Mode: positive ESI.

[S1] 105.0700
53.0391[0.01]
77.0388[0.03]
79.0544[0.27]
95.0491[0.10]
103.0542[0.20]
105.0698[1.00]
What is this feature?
Ion formula C8H9+; adduct and structure open. tR 0.6 min.

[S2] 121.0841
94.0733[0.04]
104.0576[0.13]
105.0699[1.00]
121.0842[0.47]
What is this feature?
Neutral losses: NH3 to 104.0576. tR 0.6 min.

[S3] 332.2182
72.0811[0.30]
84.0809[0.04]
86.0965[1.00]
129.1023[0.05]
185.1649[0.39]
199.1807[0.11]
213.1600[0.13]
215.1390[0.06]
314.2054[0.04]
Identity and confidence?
C15H30N3O5+; most likely C15H29N3O5 as [M+H]+. No structure assigned. Likely class: Polypeptides. tR 0.7 min.
Chance of each structure for C15H29N3O5 [M+H]+: 9% Ile-Ile-Ser, CCC(C)C(N)C(=O)NC(C(=O)NC(CO)C(=O)O)C(C)CC; 8% Ile-Leu-Ser, CCC(C)C(N)C(=O)NC(CC(C)C)C(=O)NC(CO)C(=O)O; 7% Leu-Ile-Ser, CCC(C)C(NC(=O)C(N)CC(C)C)C(=O)NC(CO)C(=O)O; 5% Leu-Leu-Ser, CC(C)CC(N)C(=O)NC(CC(C)C)C(=O)NC(CO)C(=O)O; 71% not listed

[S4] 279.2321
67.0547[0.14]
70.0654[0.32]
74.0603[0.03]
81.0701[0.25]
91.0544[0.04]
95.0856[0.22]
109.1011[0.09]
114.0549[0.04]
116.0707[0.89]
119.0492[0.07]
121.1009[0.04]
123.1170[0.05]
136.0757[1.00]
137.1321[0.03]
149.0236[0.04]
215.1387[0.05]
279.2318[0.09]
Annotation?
By mass alone: 109.1011 C8H13+, 95.0856 C7H11+, 81.0701 C6H9+, 70.0654 C4H8N+, 67.0547 C5H7+. Commonly read as 70.0654 (proline immonium), though other structures fit. tR 0.7 min.

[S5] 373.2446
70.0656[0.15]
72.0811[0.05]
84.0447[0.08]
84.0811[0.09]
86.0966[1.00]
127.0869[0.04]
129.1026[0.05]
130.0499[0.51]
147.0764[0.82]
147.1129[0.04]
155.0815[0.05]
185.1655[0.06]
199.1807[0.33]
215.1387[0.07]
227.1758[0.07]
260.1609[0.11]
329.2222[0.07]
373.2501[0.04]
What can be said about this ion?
[M+H]+ of C17H32N4O5; a weak lead is Ile-Ile-Gln, CCC(C)C(N)C(=O)NC(C(=O)NC(CCC(N)=O)C(=O)O)C(C)CC or something close to it. tR 0.7 min.
Chance of each structure for C17H32N4O5 [M+H]+: 12% Ile-Ile-Gln, CCC(C)C(N)C(=O)NC(C(=O)NC(CCC(N)=O)C(=O)O)C(C)CC; 4% Ile-Leu-Gln, CCC(C)C(N)C(=O)NC(CC(C)C)C(=O)NC(CCC(N)=O)C(=O)O; 3% Leu-Leu-Gln, CC(C)CC(N)C(=O)NC(CC(C)C)C(=O)NC(CCC(N)=O)C(=O)O; 81% not listed

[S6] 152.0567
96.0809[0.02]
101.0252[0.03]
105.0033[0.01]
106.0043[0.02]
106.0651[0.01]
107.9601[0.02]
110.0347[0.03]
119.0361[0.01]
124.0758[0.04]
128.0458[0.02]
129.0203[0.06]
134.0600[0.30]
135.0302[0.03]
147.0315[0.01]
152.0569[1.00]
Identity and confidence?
Ion formula C5H6N5O+; adduct and structure open. tR 0.8 min.

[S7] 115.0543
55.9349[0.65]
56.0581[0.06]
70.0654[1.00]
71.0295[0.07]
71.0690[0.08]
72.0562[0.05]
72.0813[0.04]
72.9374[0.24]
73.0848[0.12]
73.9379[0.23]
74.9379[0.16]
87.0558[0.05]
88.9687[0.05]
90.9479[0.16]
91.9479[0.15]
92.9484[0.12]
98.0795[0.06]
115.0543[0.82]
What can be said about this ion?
Likely inorganic or metal-containing ion. A better scan would help confirm this. tR 0.8 min.

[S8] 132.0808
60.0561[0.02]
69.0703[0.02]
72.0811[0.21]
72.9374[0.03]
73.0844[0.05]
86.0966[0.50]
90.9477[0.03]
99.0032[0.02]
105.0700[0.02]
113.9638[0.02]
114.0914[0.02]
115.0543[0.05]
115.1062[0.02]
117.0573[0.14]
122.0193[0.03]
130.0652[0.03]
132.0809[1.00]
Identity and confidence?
Ion formula C9H10N+; adduct and structure open. Possibly formed in the source. tR 0.8 min.

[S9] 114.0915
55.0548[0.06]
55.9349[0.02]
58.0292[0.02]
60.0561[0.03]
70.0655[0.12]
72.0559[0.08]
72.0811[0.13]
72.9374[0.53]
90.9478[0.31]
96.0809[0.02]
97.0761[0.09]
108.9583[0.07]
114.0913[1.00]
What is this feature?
Ion formula C6H12NO+; adduct and structure open. tR 0.8 min.

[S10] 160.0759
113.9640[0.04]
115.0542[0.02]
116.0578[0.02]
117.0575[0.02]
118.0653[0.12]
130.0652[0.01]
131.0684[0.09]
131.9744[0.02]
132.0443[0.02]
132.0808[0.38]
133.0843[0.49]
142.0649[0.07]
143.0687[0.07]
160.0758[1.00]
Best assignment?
[M+H]+ of C10H9NO, probably Indole-3-acetaldehyde, O=CCc1c[nH]c2ccccc12. tR 0.8 min.

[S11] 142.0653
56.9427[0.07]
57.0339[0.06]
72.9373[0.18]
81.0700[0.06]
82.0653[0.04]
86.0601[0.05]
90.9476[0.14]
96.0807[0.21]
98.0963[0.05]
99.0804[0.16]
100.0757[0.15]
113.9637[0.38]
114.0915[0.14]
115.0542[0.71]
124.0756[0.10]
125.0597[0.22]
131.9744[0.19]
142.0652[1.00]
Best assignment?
Ion formula C10H8N+; adduct and structure open. This ion alone may not settle the call. tR 0.8 min.

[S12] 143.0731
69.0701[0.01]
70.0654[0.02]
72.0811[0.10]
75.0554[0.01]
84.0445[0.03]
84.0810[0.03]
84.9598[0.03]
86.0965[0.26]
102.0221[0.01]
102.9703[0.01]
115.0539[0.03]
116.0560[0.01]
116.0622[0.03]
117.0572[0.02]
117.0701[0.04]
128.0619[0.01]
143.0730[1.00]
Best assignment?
Neutral losses: HCN to 116.0622. By mass alone: 115.0539 C9H7+. tR 0.8 min.

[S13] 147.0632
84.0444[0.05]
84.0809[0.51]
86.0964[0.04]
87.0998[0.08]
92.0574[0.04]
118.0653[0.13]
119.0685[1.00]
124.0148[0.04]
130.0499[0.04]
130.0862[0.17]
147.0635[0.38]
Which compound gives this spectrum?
Neutral losses: CO to 119.0685. tR 0.8 min.

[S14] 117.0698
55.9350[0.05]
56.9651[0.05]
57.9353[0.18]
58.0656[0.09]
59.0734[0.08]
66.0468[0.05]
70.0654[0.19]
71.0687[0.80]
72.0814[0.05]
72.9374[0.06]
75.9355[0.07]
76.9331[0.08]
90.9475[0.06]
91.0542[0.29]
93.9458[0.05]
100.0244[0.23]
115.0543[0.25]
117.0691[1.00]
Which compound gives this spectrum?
By mass alone: 115.0543 C9H7+, 91.0542 C7H7+. Commonly read as 91.0542 (benzyl or tropylium), though other structures fit. tR 0.9 min.

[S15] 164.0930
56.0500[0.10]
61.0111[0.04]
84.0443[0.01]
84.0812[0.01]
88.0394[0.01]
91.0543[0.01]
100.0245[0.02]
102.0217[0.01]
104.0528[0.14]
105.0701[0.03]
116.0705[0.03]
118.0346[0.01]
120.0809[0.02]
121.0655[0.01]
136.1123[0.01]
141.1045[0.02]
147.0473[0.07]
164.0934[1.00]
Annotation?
Ion formula probably C7H10N5+. A better scan would help confirm this. tR 0.9 min.

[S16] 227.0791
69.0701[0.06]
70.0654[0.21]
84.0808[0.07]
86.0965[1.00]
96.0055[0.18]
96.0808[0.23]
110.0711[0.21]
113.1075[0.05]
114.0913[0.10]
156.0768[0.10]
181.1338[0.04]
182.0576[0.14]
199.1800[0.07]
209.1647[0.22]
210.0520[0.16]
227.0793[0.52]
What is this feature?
Ion formula C11H12N2NaO2+; adduct and structure open. tR 0.9 min.

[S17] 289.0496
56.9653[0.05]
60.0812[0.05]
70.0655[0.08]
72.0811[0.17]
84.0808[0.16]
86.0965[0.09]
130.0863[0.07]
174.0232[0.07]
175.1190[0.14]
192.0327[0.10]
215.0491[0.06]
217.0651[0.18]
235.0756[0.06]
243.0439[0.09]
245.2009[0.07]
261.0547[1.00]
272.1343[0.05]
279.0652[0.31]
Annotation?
Neutral losses: CO to 261.0547. By mass alone: 130.0863 C6H12NO2+, 86.0965 C5H12N+, 84.0808 C5H10N+, 72.0811 C4H10N+, 70.0655 C4H8N+. Commonly read as 84.0808 (lysine or pipecolate immonium), though other structures fit. tR 0.9 min.

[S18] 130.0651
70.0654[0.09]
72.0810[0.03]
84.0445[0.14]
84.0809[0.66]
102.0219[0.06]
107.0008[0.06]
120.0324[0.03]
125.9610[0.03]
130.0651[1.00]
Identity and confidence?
Ion formula probably C9H8N+. A better scan would help confirm this. tR 0.9 min.

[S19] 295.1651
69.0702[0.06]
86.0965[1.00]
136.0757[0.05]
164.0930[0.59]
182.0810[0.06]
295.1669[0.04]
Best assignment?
Likely H-Leu-Tyr-OH, CC(C)CC(N)C(=O)NC(Cc1ccc(O)cc1)C(=O)O or a close isomer (C15H22N2O4, [M+H]+). Likely class: Carboxylic acids and derivatives. tR 0.9 min.
Chance of each structure for C15H22N2O4 [M+H]+: 27% Ile-Tyr, CCC(C)C(N)C(=O)NC(Cc1ccc(O)cc1)C(=O)O; 11% H-Leu-Tyr-OH, CC(C)CC(N)C(=O)NC(Cc1ccc(O)cc1)C(=O)O; 62% not listed

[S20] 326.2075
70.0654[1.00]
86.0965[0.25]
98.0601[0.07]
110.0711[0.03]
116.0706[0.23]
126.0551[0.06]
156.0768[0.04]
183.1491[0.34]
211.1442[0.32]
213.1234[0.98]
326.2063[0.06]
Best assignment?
[M+H]+ of C16H27N3O4; a weak lead is Ile-Pro-Pro, CCC(C)C(N)C(=O)N1CCCC1C(=O)N1CCCC1C(=O)O or something close to it. tR 1.0 min.
Chance of each structure for C16H27N3O4 [M+H]+: 57% Ile-Pro-Pro, CCC(C)C(N)C(=O)N1CCCC1C(=O)N1CCCC1C(=O)O; 13% Leu-Pro-Pro, CC(C)CC(N)C(=O)N1CCCC1C(=O)N1CCCC1C(=O)O; 30% not listed

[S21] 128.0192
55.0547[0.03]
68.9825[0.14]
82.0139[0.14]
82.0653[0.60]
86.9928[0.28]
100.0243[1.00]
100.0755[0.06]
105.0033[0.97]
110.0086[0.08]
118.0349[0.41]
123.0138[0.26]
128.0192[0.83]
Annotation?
Reads as magnesium adduct ion (MgC3H6NO3+). tR 1.0 min.

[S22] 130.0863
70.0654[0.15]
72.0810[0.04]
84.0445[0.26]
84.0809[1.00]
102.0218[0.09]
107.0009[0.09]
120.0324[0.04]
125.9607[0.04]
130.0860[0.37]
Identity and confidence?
C6H12NO2+; most likely C6H11NO2 as [M+H]+. No structure assigned. A better scan would help confirm this. tR 1.0 min.
Chance of each structure for C6H11NO2 [M+H]+: 11% Pipecolic acid, O=C(O)C1CCCCN1; 4% cycloleucine, NC1(C(=O)O)CCCC1; 3% 2-iminohexanoic acid, CCCCC(=N)C(=O)O; 82% not listed

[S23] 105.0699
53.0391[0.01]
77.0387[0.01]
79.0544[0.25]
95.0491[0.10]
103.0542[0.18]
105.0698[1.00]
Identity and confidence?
Ion formula C8H9+; adduct and structure open. tR 1.0 min.

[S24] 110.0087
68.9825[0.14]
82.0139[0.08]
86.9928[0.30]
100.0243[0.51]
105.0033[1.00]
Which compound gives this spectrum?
Reads as magnesium adduct ion (MgC3H4NO2+). tR 1.0 min.

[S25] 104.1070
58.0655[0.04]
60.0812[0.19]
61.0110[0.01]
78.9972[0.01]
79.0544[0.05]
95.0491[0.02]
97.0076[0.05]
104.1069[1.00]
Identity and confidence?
[M]+ of C5H14NO; a weak lead is Choline, C[N+](C)(C)CCO or something close to it. tR 1.0 min.
Chance of each structure for C5H14NO [M]+: 47% Choline, C[N+](C)(C)CCO; 53% not listed

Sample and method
Source given for the study: environmental samples
Acquired on: Q Exactive
Method: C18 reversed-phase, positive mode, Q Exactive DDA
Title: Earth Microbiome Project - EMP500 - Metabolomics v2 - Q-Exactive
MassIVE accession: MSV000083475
